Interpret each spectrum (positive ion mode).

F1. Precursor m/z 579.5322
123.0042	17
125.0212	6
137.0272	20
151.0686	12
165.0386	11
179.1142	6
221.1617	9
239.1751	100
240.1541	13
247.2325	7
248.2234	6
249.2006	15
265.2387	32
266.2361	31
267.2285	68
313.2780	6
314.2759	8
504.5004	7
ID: Ion formula C37H71O4+; adduct and structure open. This scan alone may not settle the call. RT = 1711 s

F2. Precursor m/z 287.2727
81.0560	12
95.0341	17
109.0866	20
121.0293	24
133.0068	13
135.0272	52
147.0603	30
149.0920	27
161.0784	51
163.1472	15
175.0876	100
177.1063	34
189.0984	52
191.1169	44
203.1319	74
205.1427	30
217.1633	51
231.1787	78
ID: Ion formula C21H35+; adduct and structure open. This scan alone may not settle the call. Some main peaks are unassigned, so the spectrum may be mixed. RT = 1740 s

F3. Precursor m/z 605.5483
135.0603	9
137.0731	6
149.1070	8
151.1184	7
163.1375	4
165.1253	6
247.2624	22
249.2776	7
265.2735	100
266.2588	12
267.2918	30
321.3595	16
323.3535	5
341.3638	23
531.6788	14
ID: Ion formula C39H73O4+; adduct and structure open. This scan alone may not settle the call. Some main peaks are unassigned, so the spectrum may be mixed. RT = 1710 s

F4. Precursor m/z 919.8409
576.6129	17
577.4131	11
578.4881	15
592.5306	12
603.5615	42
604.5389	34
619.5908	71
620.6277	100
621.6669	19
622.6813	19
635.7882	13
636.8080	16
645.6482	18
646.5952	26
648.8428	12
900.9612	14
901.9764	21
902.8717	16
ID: Best ion formula, uncertain: C57H111N2O6+. Another ion of the same compound would help confirm this. RT = 1709 s

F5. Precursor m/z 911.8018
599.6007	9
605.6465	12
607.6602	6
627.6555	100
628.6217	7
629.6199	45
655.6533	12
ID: Ion formula C57H108NaO6+; adduct and structure open. This scan alone may not settle the call. RT = 1747 s

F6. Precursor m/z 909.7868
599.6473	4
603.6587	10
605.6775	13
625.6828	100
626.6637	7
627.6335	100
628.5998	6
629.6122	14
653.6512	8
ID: Ion formula C57H106NaO6+; adduct and structure open. This scan alone may not settle the call. RT = 1714 s

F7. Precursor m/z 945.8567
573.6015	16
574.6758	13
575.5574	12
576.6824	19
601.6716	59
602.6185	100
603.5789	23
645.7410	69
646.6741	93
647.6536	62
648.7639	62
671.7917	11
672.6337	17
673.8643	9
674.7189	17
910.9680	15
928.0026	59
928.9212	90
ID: Best ion formula, uncertain: C59H113N2O6+. Another ion of the same compound would help confirm this. RT = 1707 s

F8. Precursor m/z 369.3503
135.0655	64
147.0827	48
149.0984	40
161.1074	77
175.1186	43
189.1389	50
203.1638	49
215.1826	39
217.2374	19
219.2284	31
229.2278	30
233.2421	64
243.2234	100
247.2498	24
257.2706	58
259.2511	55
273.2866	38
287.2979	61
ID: Ion formula C27H45+; adduct and structure open. This scan alone may not settle the call. Some main peaks are unassigned, so the spectrum may be mixed. RT = 1751 s

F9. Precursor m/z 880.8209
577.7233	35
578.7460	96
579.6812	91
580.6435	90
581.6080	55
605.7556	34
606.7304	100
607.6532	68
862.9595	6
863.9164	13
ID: Best ion formula, uncertain: C55H108NO6+. What was isolated is the M+2 isotope of that ion. RT = 1707 s

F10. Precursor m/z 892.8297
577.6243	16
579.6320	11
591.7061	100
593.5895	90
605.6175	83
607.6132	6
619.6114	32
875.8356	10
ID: Best ion formula, uncertain: C56H110NO6+. RT = 1724 s

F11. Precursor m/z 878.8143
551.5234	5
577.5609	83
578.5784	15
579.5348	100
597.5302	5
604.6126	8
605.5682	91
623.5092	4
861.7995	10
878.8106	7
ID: Best ion formula, uncertain: C55H108NO6+. RT = 1726 s

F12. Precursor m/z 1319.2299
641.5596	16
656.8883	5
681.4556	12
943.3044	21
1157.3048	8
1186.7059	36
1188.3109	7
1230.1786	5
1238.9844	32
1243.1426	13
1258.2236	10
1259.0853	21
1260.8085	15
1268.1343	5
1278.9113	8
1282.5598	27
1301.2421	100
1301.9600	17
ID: Ion formula C90H160NO4+; adduct and structure open. Another ion of the same compound would help confirm this. Some main peaks are unassigned, so the spectrum may be mixed. RT = 1735 s

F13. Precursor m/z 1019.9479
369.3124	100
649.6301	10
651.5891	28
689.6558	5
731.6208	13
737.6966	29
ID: Best ion formula, uncertain: C72H123O2+. This scan alone may not settle the call. RT = 1737 s

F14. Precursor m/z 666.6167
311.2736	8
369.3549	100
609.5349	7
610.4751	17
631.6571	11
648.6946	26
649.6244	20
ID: Best ion formula, uncertain: C45H80NO2+. RT = 1722 s

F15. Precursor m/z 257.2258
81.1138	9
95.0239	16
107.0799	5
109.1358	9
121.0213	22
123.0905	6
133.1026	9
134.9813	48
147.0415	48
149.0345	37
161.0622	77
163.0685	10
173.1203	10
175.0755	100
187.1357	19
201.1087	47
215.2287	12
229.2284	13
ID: Ion formula C19H29+; adduct and structure open. This scan alone may not settle the call. Some main peaks are unassigned, so the spectrum may be mixed. RT = 1738 s

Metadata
Acquired on: LTQ Velos ETD
Study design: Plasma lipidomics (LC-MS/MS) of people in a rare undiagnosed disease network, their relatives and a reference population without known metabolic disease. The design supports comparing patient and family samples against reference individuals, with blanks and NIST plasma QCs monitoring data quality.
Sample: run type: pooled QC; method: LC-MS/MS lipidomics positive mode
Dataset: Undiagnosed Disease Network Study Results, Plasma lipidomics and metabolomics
